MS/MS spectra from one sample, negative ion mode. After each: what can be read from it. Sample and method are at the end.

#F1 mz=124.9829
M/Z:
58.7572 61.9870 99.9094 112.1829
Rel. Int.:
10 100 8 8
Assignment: Reads as inorganic or metal-containing ion. A better scan would help confirm this. Confidence 0.78. It comes off at 3.2 min. CE 30.

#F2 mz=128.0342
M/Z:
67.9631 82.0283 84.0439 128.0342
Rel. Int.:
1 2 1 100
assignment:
- [C4H4NO-] [C4H6NO-] [C5H6NO3- precursor]
Assignment: Best ion formula, uncertain: C5H6NO3-. A better scan would help confirm this. Confidence 0.88. It comes off at 3.0 min. CE 30.

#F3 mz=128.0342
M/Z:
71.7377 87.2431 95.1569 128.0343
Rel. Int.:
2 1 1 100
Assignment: Best ion formula, uncertain: C5H6NO3-. A better scan would help confirm this. It comes off at 3.1 min. CE 30.

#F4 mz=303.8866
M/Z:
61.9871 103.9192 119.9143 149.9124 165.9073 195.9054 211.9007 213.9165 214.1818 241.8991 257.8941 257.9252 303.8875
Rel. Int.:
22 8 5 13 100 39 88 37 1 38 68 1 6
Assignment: Reads as inorganic or metal-containing ion. Confidence 0.80. It comes off at 3.1 min. CE 30.

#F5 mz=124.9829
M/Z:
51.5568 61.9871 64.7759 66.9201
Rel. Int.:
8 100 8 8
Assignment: Reads as inorganic or metal-containing ion. A better scan would help confirm this. Confidence 0.78. It comes off at 3.2 min. CE 30.

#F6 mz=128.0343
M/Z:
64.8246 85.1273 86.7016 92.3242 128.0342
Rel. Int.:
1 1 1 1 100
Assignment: Best ion formula, uncertain: C5H6NO3-. A better scan would help confirm this. It comes off at 3.2 min. CE 30.

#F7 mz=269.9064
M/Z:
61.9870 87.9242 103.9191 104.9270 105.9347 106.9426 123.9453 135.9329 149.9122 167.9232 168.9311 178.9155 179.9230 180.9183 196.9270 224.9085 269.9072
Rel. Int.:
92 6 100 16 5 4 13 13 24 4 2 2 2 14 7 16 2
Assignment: Reads as inorganic or metal-containing ion. Confidence 0.80. It comes off at 3.1 min. CE 30.

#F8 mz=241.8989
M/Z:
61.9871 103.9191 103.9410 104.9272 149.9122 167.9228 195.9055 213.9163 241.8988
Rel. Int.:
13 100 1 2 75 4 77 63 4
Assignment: Reads as inorganic or metal-containing ion. Confidence 0.80. It comes off at 3.0 min. CE 30.

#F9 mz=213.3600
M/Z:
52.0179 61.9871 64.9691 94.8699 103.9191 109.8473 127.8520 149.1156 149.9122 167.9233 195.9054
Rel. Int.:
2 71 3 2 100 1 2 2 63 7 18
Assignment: Reads as inorganic or metal-containing ion. Confidence 0.80. It comes off at 3.0 min. CE 30.

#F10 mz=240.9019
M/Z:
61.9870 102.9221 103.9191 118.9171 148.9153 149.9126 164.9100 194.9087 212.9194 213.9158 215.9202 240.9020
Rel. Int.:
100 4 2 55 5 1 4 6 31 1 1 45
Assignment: Reads as inorganic or metal-containing ion. Confidence 0.80. It comes off at 3.1 min. CE 30.

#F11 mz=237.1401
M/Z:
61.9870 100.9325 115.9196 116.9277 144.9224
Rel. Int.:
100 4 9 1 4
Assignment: Reads as inorganic or metal-containing ion. Confidence 0.80. It comes off at 3.1 min. CE 30.

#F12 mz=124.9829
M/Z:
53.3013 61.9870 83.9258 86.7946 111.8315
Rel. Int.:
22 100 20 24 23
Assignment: Reads as inorganic or metal-containing ion. A better scan would help confirm this. Confidence 0.78. It comes off at 3.0 min. CE 30.

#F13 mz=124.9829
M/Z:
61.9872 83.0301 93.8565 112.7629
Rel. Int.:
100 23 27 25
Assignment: Reads as inorganic or metal-containing ion. A better scan would help confirm this. Confidence 0.78. It comes off at 3.0 min. CE 30.

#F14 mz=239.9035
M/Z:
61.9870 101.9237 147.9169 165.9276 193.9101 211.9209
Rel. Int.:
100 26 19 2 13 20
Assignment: Reads as inorganic or metal-containing ion. Confidence 0.80. The spectrum may be mixed. It comes off at 3.1 min. CE 30.

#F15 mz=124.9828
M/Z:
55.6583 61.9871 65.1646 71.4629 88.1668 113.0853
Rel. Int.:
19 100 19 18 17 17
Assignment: Reads as inorganic or metal-containing ion. A better scan would help confirm this. Confidence 0.78. It comes off at 3.1 min. CE 30.

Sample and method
Source: Arabidopsis thaliana
MS platform: Thermo Q Exactive HF hybrid Orbitrap
Sample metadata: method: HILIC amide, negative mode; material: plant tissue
Data set: Arabidopsis Nit1 knockout metabolomics
Accession: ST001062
